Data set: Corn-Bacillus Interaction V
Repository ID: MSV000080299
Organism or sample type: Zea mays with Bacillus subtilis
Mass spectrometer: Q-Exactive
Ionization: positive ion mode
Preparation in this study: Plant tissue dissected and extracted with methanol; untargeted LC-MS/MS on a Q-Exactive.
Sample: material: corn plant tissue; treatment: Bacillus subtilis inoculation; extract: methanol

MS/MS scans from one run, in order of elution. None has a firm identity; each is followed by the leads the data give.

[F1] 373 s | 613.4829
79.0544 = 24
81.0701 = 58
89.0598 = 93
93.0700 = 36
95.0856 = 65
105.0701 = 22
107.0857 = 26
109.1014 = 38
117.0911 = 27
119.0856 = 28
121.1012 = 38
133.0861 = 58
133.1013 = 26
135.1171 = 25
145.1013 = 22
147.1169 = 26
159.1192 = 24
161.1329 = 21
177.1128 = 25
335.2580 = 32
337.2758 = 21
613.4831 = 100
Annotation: Ion C39H65O5+, likely [M+H]+ of C39H64O5; structure open. Class: Glycerolipids. (p = 0.94).
Annotated peaks: 79.0544: C6H7+; 81.0701: C6H9+; 93.0700: C7H9+; 95.0856: C7H11+; 105.0701: C8H9+; 107.0857: C8H11+; 109.1014: C8H13+; 117.0911: C6H13O2+; 119.0856: C9H11+; 121.1012: C9H13+; 133.1013: C10H13+; 135.1171: C10H15+; 145.1013: C11H13+; 147.1169: C11H15+; 161.1329: C12H17+; 335.2580: C21H35O3+; 337.2758: C21H37O3+; 613.4831: C39H65O5+ precursor

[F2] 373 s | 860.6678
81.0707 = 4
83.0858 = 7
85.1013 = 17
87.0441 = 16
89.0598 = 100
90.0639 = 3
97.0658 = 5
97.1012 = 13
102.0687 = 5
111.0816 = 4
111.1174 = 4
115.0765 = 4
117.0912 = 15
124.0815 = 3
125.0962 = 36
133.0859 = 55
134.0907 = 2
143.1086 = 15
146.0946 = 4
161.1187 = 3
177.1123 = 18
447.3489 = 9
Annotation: [M+NH4]+ of C44H90O14; a weak lead is CCCCCCCCCCCCCCCCCCOCCOCCOCCOCCOCCOCCOCCOCCOCCOCCOCCOCCOCCO or something close to it. Class: Organooxygen compounds. (p = 0.57).
Annotated peaks: 81.0707: C6H9+; 83.0858: C6H11+; 85.1013: C6H13+; 87.0441: C4H7O2+; 89.0598: C4H9O2+; 97.0658: C6H9O+; 97.1012: C7H13+; 117.0912: C6H13O2+; 125.0962: C8H13O+; 133.0859: C6H13O3+; 177.1123: C8H17O4+; 447.3489: C28H47O4+
Structure candidates for C44H90O14 [M+NH4]+, most likely first: CCCCCCCCCCCCCCCCCCOCCOCCOCCOCCOCCOCCOCCOCCOCCOCCOCCOCCOCCO, p=0.57; other, p=0.43

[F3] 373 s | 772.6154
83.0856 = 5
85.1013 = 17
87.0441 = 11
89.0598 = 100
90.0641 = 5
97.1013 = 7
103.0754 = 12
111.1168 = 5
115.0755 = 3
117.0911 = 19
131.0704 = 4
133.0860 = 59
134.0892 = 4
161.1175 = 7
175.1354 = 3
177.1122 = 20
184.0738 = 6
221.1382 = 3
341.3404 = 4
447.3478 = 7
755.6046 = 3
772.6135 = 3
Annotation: [M+NH4]+ of C40H82O12; a weak lead is CCCCCCCCCCCCCCCCCCOCCOCCOCCOCCOCCOCCOCCOCCOCCOCCOCCO or something close to it. Class: Organooxygen compounds. (p = 0.69).
Annotated peaks: 83.0856: C6H11+; 85.1013: C6H13+; 87.0441: C4H7O2+; 89.0598: C4H9O2+; 97.1013: C7H13+; 103.0754: C5H11O2+; 111.1168: C8H15+; 117.0911: C6H13O2+; 133.0860: C6H13O3+; 161.1175: C8H17O3+; 177.1122: C8H17O4+; 772.6135: C40H86NO12+ precursor
Structure candidates for C40H82O12 [M+NH4]+, most likely first: CCCCCCCCCCCCCCCCCCOCCOCCOCCOCCOCCOCCOCCOCCOCCOCCOCCO, p=0.69; other, p=0.31

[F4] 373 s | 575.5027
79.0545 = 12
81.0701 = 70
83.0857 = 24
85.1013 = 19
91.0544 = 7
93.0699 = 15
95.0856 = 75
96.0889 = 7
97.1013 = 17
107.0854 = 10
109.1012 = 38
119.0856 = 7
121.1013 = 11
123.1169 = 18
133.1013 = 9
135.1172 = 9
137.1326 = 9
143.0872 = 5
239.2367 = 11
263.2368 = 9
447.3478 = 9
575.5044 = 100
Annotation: Tentative composition C37H67O4+. The call may need more than this one scan. (p = 0.54).
Annotated peaks: 79.0545: C6H7+; 81.0701: C6H9+; 83.0857: C6H11+; 85.1013: C6H13+; 91.0544: C7H7+; 93.0699: C7H9+; 95.0856: C7H11+; 97.1013: C7H13+; 107.0854: C8H11+; 109.1012: C8H13+; 119.0856: C9H11+; 121.1013: C9H13+; 123.1169: C9H15+; 133.1013: C10H13+; 135.1172: C10H15+; 137.1326: C10H17+; 239.2367: C16H31O+; 263.2368: C18H31O+; 447.3478: C28H47O4+; 575.5044: C37H67O4+ precursor

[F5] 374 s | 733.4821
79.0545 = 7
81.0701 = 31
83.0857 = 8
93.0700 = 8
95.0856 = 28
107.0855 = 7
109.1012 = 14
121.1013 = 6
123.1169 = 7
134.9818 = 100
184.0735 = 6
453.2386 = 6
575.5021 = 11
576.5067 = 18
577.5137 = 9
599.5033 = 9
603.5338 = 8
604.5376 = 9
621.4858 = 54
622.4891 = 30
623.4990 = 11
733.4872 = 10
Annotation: [M+Na]+ of C40H71O8P; a weak lead is CCCCCC=CCC=CCCCCCCCC(=O)OCC(COP(=O)(O)OC)OC(=O)CCCCCCCC=CCC=CCCCCC or something close to it. This scan alone may not settle the call. (p = 0.57).
Annotated peaks: 79.0545: C6H7+; 81.0701: C6H9+; 83.0857: C6H11+; 93.0700: C7H9+; 95.0856: C7H11+; 107.0855: C8H11+; 109.1012: C8H13+; 121.1013: C9H13+; 123.1169: C9H15+; 134.9818: CH5NaO4P+; 603.5338: C39H71O4+; 623.4990: C39H68NaO4+
Structure candidates for C40H71O8P [M+Na]+, most likely first: CCCCCC=CCC=CCCCCCCCC(=O)OCC(COP(=O)(O)OC)OC(=O)CCCCCCCC=CCC=CCCCCC, p=0.57; CCC=CCC=CCC=CCCCCCCCCCC(=O)OC(COC(=O)CCCCCCCC=CCCCCCC)COP(=O)(O)OC, p=0.03; other, p=0.40

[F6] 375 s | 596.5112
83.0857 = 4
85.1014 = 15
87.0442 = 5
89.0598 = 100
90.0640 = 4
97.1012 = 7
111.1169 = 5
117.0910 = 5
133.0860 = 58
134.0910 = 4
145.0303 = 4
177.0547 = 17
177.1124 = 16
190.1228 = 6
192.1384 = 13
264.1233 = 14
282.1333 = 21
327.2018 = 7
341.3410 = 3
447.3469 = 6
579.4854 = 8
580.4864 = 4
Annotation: [M+NH4]+ of C32H66O8; a weak lead is CCCCCCCCCCCCCCCCCCOCCOCCOCCOCCOCCOCCOCCO or something close to it. Class: Organooxygen compounds. (p = 0.63).
Annotated peaks: 83.0857: C6H11+; 85.1014: C6H13+; 87.0442: C4H7O2+; 97.1012: C7H13+; 111.1169: C8H15+; 117.0910: C6H13O2+; 190.1228: C12H16NO+; 192.1384: C12H18NO+; 327.2018: C14H31O8+; 579.4854: C32H67O8+ (loss of NH3)
Structure candidates for C32H66O8 [M+NH4]+, most likely first: CCCCCCCCCCCCCCCCCCOCCOCCOCCOCCOCCOCCOCCO, p=0.63; other, p=0.37

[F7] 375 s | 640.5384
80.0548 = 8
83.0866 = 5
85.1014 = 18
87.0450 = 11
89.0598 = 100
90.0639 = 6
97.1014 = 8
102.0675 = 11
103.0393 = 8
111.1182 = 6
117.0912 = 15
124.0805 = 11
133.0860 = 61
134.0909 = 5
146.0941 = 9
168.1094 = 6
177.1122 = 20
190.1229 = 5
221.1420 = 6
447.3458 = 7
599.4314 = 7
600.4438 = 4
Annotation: [M+NH4]+ of C34H70O9; a weak lead is CCCCCCCCCCCCCCCCCCOCCOCCOCCOCCOCCOCCOCCOCCO or something close to it. Class: Organooxygen compounds. (p = 0.60).
Annotated peaks: 83.0866: C6H11+; 85.1014: C6H13+; 87.0450: C4H7O2+; 97.1014: C7H13+; 103.0393: C4H7O3+; 117.0912: C6H13O2+; 190.1229: C12H16NO+
Structure candidates for C34H70O9 [M+NH4]+, most likely first: CCCCCCCCCCCCCCCCCCOCCOCCOCCOCCOCCOCCOCCOCCO, p=0.60; other, p=0.40

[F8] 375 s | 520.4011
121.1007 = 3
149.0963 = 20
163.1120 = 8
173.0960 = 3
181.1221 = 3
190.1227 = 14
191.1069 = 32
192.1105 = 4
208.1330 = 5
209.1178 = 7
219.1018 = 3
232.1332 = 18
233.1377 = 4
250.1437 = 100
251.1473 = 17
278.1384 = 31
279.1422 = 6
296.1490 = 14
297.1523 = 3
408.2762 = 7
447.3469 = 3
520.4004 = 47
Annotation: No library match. Tentative formulas, best first: C31H54NO5+, score 0.74. Assuming C31H54NO5+: peaks explained: 408.2762 C23H38NO5+, 296.1490 C15H22NO5+, 278.1384 C15H20NO4+, 250.1437 C14H20NO3+, 232.1332 C14H18NO2+, 209.1178 C12H17O3+, 208.1330 C12H18NO2+, 191.1069 C12H15O2+, 190.1227 C12H16NO+, 163.1120 C11H15O+, 149.0963 C10H13O+.

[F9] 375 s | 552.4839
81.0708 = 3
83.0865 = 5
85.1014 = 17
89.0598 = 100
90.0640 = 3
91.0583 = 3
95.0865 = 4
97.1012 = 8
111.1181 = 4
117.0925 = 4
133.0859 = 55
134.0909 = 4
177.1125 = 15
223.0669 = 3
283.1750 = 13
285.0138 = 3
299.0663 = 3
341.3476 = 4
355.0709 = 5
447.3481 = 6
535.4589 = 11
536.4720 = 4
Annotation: [M+NH4]+ of C30H62O7; a weak lead is CCCCCCCCCCCCCCCCCCOCCOCCOCCOCCOCCOCCO or something close to it. Class: Organooxygen compounds. (p = 0.56).
Annotated peaks: 83.0865: C6H11+; 85.1014: C6H13+; 95.0865: C7H11+; 97.1012: C7H13+; 283.1750: C12H27O7+; 535.4589: C30H63O7+ (loss of NH3)
Structure candidates for C30H62O7 [M+NH4]+, most likely first: CCCCCCCCCCCCCCCCCCOCCOCCOCCOCCOCCOCCO, p=0.56; other, p=0.44

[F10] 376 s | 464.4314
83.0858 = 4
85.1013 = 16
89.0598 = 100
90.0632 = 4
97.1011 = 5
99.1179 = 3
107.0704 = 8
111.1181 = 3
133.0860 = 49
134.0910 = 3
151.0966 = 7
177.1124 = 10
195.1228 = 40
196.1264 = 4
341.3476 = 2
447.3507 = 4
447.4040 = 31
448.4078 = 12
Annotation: [M+NH4]+ of C26H54O5; a weak lead is 2-[2-[2-(2-octadecoxyethoxy)ethoxy]ethoxy]ethanol, CCCCCCCCCCCCCCCCCCOCCOCCOCCOCCO or something close to it. Class: Organooxygen compounds. (p = 0.69).
Annotated peaks: 83.0858: C6H11+; 85.1013: C6H13+; 97.1011: C7H13+; 107.0704: C4H11O3+; 151.0966: C6H15O4+; 195.1228: C8H19O5+; 447.4040: C26H55O5+ (loss of NH3)
Structure candidates for C26H54O5 [M+NH4]+, most likely first: 2-[2-[2-(2-octadecoxyethoxy)ethoxy]ethoxy]ethanol, CCCCCCCCCCCCCCCCCCOCCOCCOCCOCCO, p=0.69; other, p=0.31

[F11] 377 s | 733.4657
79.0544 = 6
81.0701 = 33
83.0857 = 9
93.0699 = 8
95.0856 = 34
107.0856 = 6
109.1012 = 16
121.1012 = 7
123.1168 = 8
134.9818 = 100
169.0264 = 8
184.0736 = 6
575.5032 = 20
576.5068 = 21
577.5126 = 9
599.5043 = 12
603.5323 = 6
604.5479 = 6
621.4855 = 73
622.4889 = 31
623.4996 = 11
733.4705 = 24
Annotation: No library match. No confident formula. Fragments with one fitting formula: 123.1168 C9H15+, 121.1012 C9H13+, 109.1012 C8H13+, 107.0856 C8H11+, 95.0856 C7H11+, 93.0699 C7H9+, 83.0857 C6H11+, 81.0701 C6H9+, 79.0544 C6H7+.

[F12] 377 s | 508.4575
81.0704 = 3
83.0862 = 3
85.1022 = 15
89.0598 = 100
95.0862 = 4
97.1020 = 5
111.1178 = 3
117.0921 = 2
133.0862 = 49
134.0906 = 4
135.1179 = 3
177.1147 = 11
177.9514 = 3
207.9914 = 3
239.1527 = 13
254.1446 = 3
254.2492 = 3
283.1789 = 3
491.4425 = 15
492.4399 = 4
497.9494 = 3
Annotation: [M+NH4]+ of C28H58O6; a weak lead is 2-[2-[2-[2-(2-octadecoxyethoxy)ethoxy]ethoxy]ethoxy]ethanol, CCCCCCCCCCCCCCCCCCOCCOCCOCCOCCOCCO or something close to it. Class: Organooxygen compounds. (p = 0.57).
Annotated peaks: 85.1022: C6H13+; 95.0862: C7H11+; 97.1020: C7H13+
Structure candidates for C28H58O6 [M+NH4]+, most likely first: 2-[2-[2-[2-(2-octadecoxyethoxy)ethoxy]ethoxy]ethoxy]ethanol, CCCCCCCCCCCCCCCCCCOCCOCCOCCOCCOCCO, p=0.57; other, p=0.43

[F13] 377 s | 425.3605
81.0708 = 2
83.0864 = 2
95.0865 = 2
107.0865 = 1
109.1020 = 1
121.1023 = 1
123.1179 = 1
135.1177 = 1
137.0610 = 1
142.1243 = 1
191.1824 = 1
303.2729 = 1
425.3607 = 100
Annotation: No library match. No confident formula. Fragments with one fitting formula: 135.1177 C10H15+, 109.1020 C8H13+, 107.0865 C8H11+, 95.0865 C7H11+, 83.0864 C6H11+, 81.0708 C6H9+.

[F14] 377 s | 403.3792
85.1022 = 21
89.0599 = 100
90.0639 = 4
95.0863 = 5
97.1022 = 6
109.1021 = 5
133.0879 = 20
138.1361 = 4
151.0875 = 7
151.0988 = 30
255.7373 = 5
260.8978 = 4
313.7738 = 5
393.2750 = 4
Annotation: Ion C24H51O4+, likely [M+H]+ of C24H50O4; structure open. Class: Organooxygen compounds. This scan alone may not settle the call. (p = 0.92).
Annotated peaks: 85.1022: C6H13+; 95.0863: C7H11+; 97.1022: C7H13+; 109.1021: C8H13+
Structure candidates for C24H50O4 [M+H]+, most likely first: 2-[2-(2-octadecoxyethoxy)ethoxy]ethanol, CCCCCCCCCCCCCCCCCCOCCOCCOCCO, p=0.44; other, p=0.56

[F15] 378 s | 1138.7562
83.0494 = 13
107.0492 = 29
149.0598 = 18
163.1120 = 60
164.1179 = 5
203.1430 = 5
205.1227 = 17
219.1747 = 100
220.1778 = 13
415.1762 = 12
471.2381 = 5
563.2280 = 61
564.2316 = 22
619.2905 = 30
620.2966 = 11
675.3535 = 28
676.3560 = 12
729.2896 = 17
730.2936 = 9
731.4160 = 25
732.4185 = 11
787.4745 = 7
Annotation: Tentative composition C69H104NO12+. (p = 0.55).
Annotated peaks: 83.0494: C5H7O+; 107.0492: C7H7O+; 149.0598: C9H9O2+; 163.1120: C11H15O+; 203.1430: C14H19O+; 205.1227: C13H17O2+; 219.1747: C15H23O+; 415.1762: C23H27O7+; 471.2381: C27H35O7+; 675.3535: C40H51O9+; 729.2896: C41H45O12+; 731.4160: C44H59O9+; 787.4745: C48H67O9+
Structure candidates for C69H100O12 [M+NH4]+, most likely first: CC(C)(C)c1cc(CCC(=O)OC(OC(=O)CCc2cc(C(C)(C)C)c(O)c(C(C)(C)C)c2)(OC(=O)CCc2cc(C(C)(C)C)c(O)c(C(C)(C)C)c2)OC(=O)CCc2cc(C(C)(C)C)c(O)c(C(C)(C)C)c2)cc(C(C)(C)C)c1O, p=0.11; CC(C)(C)c1cc(CCC(=O)OCC(COC(=O)CCc2cc(C(C)(C)C)c(O)c(C(C)(C)C)c2)(COC(=O)CCc2cc(C(C)(C)C)c(O)c(C(C)(C)C)c2)COC(=O)CCc2cc(C(C)(C)C)c(O)c(C(C)(C)C)c2)ccc1O, p=0.09; other, p=0.80

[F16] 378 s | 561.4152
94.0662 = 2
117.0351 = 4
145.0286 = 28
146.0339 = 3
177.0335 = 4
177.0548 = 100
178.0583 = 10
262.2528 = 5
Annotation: Tentative composition C34H57O6+. Class: Cinnamic acids and derivatives. (p = 0.87).
Annotated peaks: 145.0286: C9H5O2+; 177.0548: C10H9O3+

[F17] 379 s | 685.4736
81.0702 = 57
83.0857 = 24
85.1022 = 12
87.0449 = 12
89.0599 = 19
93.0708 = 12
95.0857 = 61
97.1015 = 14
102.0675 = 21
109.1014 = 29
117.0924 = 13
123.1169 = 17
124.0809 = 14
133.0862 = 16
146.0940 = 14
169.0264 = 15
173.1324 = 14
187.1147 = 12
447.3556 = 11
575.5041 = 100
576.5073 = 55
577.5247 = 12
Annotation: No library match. No confident formula. Fragments with one fitting formula: 173.1324 C13H17+, 133.0862 C6H13O3+, 123.1169 C9H15+, 109.1014 C8H13+, 97.1015 C7H13+, 95.0857 C7H11+, 93.0708 C7H9+, 89.0599 C4H9O2+, 87.0449 C4H7O2+, 85.1022 C6H13+, 83.0857 C6H11+, 81.0702 C6H9+.

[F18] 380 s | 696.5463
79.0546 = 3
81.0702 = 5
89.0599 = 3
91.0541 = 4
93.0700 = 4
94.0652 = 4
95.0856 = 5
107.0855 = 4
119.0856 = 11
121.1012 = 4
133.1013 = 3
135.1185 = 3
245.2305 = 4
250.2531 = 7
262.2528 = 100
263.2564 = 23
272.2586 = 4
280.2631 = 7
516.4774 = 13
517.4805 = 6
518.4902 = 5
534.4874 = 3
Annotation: Tentatively the lipid HexCer 34:3;O2 (C40H73NO8, [M+H]+). (p = 0.55).
Annotated peaks: 81.0702: C6H9+; 95.0856: C7H11+; 119.0856: C9H11+; 121.1012: C9H13+; 250.2531: C17H32N+; 262.2528: C18H32N+; 280.2631: C18H34NO+; 516.4774: C34H62NO2+; 518.4902: C34H64NO2+

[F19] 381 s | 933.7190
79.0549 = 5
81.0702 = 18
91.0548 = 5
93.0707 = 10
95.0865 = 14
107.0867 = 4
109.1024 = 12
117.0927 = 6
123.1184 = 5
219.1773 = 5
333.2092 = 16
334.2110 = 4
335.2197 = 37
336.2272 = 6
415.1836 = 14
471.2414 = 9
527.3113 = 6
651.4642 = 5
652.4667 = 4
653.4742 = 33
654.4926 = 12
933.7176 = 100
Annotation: Tentative composition C57H98NaO8+.
Annotated peaks: 79.0549: C6H7+; 81.0702: C6H9+; 91.0548: C7H7+; 93.0707: C7H9+; 95.0865: C7H11+; 335.2197: C18H32NaO4+; 651.4642: C41H63O6+; 933.7176: C57H98NaO8+ precursor

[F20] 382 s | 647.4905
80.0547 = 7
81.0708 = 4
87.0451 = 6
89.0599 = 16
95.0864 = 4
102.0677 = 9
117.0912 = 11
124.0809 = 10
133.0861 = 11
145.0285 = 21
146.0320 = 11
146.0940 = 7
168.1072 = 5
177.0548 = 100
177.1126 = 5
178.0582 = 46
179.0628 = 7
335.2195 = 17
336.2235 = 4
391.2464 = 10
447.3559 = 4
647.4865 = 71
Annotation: Tentative composition C37H68NaO7+. This scan alone may not settle the call. (p = 0.67).
Annotated peaks: 117.0912: C6H13O2+; 145.0285: C9H5O2+; 177.0548: C10H9O3+; 335.2195: C18H32NaO4+; 391.2464: C21H36NaO5+; 647.4865: C37H68NaO7+ precursor

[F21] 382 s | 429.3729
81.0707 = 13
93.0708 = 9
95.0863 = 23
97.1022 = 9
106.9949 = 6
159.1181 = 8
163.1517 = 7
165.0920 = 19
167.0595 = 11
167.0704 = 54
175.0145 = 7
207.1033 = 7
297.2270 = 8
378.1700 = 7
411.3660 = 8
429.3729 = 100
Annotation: Tentative composition C29H49O2+.

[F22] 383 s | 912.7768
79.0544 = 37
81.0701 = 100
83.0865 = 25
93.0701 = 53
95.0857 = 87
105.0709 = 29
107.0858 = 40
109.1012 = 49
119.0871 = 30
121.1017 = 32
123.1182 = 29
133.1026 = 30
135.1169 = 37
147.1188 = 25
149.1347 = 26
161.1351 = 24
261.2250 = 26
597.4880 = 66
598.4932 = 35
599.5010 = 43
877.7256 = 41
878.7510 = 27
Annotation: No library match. No confident formula. Fragments with one fitting formula: 135.1169 C10H15+, 121.1017 C9H13+, 109.1012 C8H13+, 107.0858 C8H11+, 105.0709 C8H9+, 95.0857 C7H11+, 93.0701 C7H9+, 83.0865 C6H11+, 81.0701 C6H9+, 79.0544 C6H7+.
